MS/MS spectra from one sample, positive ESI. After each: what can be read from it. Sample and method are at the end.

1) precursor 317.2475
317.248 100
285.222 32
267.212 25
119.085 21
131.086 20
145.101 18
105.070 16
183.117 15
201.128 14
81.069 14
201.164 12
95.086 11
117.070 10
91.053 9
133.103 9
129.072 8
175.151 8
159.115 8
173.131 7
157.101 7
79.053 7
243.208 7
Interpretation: Likely formula C21H32O2 ([M+H]+, ion C21H33O2+). Class: Fatty Acyls. (p = 0.74). Observed at 545 s.
Peak formulas, by exact mass: 79.053 C6H7+; 81.069 C6H9+; 91.053 C7H7+; 95.086 C7H11+; 105.070 C8H9+; 117.070 C9H9+; 119.085 C9H11+ (loss of C12H22O2); 131.086 C10H11+ (loss of C11H22O2); 145.101 C11H13+ (loss of C10H20O2); 157.101 C12H13+ (loss of C9H20O2); 201.164 C15H21+ (loss of C6H12O2); 285.222 C20H29O+ (loss of CH4O); 317.248 C21H33O2+ precursor

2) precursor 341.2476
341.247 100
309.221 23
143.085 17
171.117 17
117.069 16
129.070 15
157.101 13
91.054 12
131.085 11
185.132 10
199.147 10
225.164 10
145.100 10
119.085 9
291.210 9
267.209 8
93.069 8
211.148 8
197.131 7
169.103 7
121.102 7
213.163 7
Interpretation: A weak lead: FA 22:6;O methyl ester, C23H34O3, [M+H-H2O]+. (p = 0.57). Observed at 553 s.
Peak formulas, by exact mass: 91.054 C7H7+; 93.069 C7H9+; 117.069 C9H9+; 119.085 C9H11+; 121.102 C9H13+; 129.070 C10H9+; 131.085 C10H11+; 143.085 C11H11+ (loss of C12H22O2); 145.100 C11H13+ (loss of C12H20O2); 157.101 C12H13+ (loss of C11H20O2); 171.117 C13H15+ (loss of C10H18O2); 185.132 C14H17+ (loss of C9H16O2); 199.147 C15H19+ (loss of C8H14O2); 211.148 C16H19+ (loss of C7H14O2); 213.163 C16H21+ (loss of C7H12O2); 225.164 C17H21+ (loss of C6H12O2); 291.210 C22H27+ (loss of CH6O2); 309.221 C22H29O+ (loss of CH4O); 341.247 C23H33O2+ precursor

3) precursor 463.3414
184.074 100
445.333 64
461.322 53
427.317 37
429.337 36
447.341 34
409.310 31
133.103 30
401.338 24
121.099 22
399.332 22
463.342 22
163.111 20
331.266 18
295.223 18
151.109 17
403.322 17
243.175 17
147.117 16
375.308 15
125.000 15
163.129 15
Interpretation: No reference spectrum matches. No confident formula. Mass differences fit 3 H2O to 409.310. Observed at 544 s.

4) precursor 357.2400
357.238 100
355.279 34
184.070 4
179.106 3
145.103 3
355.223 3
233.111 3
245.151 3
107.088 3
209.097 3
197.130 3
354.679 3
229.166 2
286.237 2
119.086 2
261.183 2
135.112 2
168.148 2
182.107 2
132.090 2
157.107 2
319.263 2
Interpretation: Tentative composition C21H34NaO3+. Observed at 546 s.

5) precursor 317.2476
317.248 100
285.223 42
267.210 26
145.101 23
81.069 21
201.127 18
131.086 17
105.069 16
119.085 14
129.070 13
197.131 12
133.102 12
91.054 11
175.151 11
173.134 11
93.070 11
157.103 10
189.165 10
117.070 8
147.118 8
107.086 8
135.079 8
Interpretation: Likely formula C21H32O2 ([M+H]+, ion C21H33O2+). (p = 0.75). Observed at 543 s.
Peak formulas, by exact mass: 81.069 C6H9+; 91.054 C7H7+; 93.070 C7H9+; 105.069 C8H9+; 107.086 C8H11+; 117.070 C9H9+; 119.085 C9H11+ (loss of C12H22O2); 129.070 C10H9+ (loss of C11H24O2); 131.086 C10H11+ (loss of C11H22O2); 133.102 C10H13+ (loss of C11H20O2); 135.079 C9H11O+ (loss of C12H22O); 145.101 C11H13+ (loss of C10H20O2); 147.118 C11H15+ (loss of C10H18O2); 201.127 C14H17O+ (loss of C7H16O); 267.210 C20H27+ (loss of CH6O2); 317.248 C21H33O2+ precursor

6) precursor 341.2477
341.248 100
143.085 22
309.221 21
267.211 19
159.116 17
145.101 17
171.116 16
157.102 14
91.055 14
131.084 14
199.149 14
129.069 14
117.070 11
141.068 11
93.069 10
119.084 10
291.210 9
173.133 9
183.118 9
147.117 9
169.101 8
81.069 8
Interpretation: A weak lead: FA 22:6;O methyl ester, C23H34O3, [M+H-H2O]+. (p = 0.57). Observed at 552 s.
Peak formulas, by exact mass: 81.069 C6H9+; 91.055 C7H7+; 93.069 C7H9+; 117.070 C9H9+; 129.069 C10H9+; 143.085 C11H11+ (loss of C12H22O2); 145.101 C11H13+ (loss of C12H20O2); 147.117 C11H15+ (loss of C12H18O2); 157.102 C12H13+ (loss of C11H20O2); 159.116 C12H15+ (loss of C11H18O2); 169.101 C13H13+ (loss of C10H20O2); 171.116 C13H15+ (loss of C10H18O2); 173.133 C13H17+ (loss of C10H16O2); 183.118 C14H15+ (loss of C9H18O2); 267.211 C20H27+ (loss of C3H6O2); 291.210 C22H27+ (loss of CH6O2); 309.221 C22H29O+ (loss of CH4O); 341.248 C23H33O2+ precursor

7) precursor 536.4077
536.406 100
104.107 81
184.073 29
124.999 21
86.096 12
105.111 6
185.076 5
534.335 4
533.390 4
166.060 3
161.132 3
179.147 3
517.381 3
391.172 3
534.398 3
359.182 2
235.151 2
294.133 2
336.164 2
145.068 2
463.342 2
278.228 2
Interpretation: A weak lead: LPC O-20:1, C28H58NO6P, [M+H]+. (p = 0.53). Observed at 544 s.
Peak formulas, by exact mass: 86.096 C5H12N+; 104.107 C5H14NO+; 124.999 C2H6O4P+; 184.073 C5H15NO4P+; 536.406 C28H59NO6P+ precursor

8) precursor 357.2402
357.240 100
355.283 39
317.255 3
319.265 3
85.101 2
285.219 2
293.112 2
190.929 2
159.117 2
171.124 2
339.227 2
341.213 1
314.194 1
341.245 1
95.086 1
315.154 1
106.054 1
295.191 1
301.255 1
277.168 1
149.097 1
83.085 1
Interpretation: Tentative composition C21H34NaO3+. This scan alone may not settle the call. Observed at 544 s.

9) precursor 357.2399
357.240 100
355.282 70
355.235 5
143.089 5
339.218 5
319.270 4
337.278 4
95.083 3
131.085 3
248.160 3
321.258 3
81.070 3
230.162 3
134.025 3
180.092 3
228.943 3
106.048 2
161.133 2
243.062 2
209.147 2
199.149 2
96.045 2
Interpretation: The ion is C21H32F3O+. This scan alone may not settle the call. Observed at 543 s.

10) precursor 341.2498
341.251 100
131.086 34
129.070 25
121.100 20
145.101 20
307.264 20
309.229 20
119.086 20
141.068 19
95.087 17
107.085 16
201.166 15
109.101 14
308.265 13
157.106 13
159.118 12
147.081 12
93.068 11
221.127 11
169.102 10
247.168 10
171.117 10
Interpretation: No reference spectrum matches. No confident formula. Fragments with one fitting formula: 131.086 C10H11+, 121.100 C9H13+, 119.086 C9H11+, 109.101 C8H13+. Observed at 541 s.

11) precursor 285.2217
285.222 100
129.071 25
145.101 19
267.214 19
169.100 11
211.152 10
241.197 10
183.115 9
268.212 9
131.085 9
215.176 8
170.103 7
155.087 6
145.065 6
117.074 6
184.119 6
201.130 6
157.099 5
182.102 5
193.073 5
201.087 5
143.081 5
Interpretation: Tentative composition C20H29O+. Observed at 552 s.

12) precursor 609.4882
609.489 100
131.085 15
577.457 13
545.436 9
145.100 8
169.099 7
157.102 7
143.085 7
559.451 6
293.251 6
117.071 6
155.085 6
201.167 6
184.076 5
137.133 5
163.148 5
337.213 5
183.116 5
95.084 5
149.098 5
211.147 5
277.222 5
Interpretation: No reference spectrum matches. No confident formula. Fragments with one fitting formula: 163.148 C12H19+, 155.085 C12H11+, 145.100 C11H13+, 143.085 C11H11+, 131.085 C10H11+. Observed at 551 s.

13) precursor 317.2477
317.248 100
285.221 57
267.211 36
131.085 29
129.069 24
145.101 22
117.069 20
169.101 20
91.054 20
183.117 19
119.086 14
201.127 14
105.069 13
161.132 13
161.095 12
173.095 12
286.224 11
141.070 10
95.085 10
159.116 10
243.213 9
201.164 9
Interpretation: Likely formula C21H32O2 ([M+H]+, ion C21H33O2+). (p = 0.75). Observed at 552 s.
Peak formulas, by exact mass: 91.054 C7H7+; 95.085 C7H11+; 105.069 C8H9+; 117.069 C9H9+; 119.086 C9H11+ (loss of C12H22O2); 129.069 C10H9+ (loss of C11H24O2); 131.085 C10H11+ (loss of C11H22O2); 141.070 C11H9+ (loss of C10H24O2); 145.101 C11H13+ (loss of C10H20O2); 159.116 C12H15+ (loss of C9H18O2); 161.095 C11H13O+ (loss of C10H20O); 161.132 C12H17+ (loss of C9H16O2); 169.101 C13H13+ (loss of C8H20O2); 201.127 C14H17O+ (loss of C7H16O); 201.164 C15H21+ (loss of C6H12O2); 267.211 C20H27+ (loss of CH6O2); 285.221 C20H29O+ (loss of CH4O); 317.248 C21H33O2+ precursor

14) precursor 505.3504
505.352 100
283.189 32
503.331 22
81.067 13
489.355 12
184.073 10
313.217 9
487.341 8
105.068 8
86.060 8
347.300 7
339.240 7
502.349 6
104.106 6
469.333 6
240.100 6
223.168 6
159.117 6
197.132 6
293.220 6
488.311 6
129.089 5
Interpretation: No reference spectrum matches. No confident formula. Mass differences fit H2O to 487.341. Fragments with one fitting formula: 159.117 C12H15+, 86.060 C4H8NO+. Observed at 548 s.

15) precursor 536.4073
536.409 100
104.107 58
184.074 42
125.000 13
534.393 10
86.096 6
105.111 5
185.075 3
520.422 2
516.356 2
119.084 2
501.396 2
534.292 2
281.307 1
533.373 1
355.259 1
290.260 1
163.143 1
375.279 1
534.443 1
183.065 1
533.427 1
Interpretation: A weak lead: LPC O-20:1, C28H58NO6P, [M+H]+. (p = 0.54). Observed at 545 s.
Peak formulas, by exact mass: 86.096 C5H12N+; 104.107 C5H14NO+; 125.000 C2H6O4P+; 184.074 C5H15NO4P+; 536.409 C28H59NO6P+ precursor

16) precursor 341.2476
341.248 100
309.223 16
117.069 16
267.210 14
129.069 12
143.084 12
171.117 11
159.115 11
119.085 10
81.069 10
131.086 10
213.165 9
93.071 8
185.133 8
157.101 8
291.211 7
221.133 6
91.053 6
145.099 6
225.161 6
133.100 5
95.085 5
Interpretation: The ion is C23H33O2+. This scan alone may not settle the call. Observed at 546 s.

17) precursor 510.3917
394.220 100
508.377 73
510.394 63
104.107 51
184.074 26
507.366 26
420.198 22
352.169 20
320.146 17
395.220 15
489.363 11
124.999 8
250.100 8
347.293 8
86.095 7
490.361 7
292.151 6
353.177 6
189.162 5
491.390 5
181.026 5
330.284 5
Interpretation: The ion is C26H57NO6P+. Observed at 540 s.

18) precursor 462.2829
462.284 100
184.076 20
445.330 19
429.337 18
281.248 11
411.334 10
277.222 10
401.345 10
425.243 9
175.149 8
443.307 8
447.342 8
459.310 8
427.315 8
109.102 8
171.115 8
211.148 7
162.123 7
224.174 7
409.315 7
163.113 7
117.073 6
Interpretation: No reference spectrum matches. No confident formula. Fragments with one fitting formula: 162.123 C6H16N3O2+. Observed at 547 s.

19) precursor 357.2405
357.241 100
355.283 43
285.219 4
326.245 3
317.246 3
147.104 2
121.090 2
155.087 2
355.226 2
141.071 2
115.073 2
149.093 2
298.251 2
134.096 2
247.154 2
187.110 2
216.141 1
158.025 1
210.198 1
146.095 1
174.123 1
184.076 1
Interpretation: Tentative composition C21H34NaO3+. This scan alone may not settle the call. Observed at 552 s.

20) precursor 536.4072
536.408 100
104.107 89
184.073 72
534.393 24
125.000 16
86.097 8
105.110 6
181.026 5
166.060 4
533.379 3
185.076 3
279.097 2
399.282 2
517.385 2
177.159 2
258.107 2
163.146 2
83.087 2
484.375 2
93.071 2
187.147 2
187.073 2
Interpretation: A weak lead: LPC O-20:1, C28H58NO6P, [M+H]+. (p = 0.54). Observed at 546 s.
Peak formulas, by exact mass: 86.097 C5H12N+; 104.107 C5H14NO+; 125.000 C2H6O4P+; 181.026 C5H10O5P+; 184.073 C5H15NO4P+; 536.408 C28H59NO6P+ precursor

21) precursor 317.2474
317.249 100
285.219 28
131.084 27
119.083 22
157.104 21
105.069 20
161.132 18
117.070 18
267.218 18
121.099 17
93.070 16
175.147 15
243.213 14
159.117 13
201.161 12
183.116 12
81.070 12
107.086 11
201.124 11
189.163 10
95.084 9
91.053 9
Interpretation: The ion is C21H33O2+. Observed at 543 s.

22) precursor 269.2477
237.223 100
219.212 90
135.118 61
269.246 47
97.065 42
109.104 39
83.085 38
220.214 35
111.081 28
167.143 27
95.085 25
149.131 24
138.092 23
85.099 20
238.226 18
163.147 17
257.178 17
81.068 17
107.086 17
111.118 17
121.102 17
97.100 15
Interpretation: The ion is C17H33O2+. This scan alone may not settle the call. Observed at 542 s.

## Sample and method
Species: Homo sapiens
Instrument: maXis 4G
Study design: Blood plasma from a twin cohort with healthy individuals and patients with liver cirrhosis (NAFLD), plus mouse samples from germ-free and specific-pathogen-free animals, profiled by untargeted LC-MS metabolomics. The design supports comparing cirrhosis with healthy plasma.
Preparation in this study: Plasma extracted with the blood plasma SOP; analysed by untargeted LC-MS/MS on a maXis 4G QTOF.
Clinical group: healthy
Material: blood plasma
Dataset: Nobel twin study blood plasma
Keywords: blood, serum, twins, NAFLD, Cirrhosis
MassIVE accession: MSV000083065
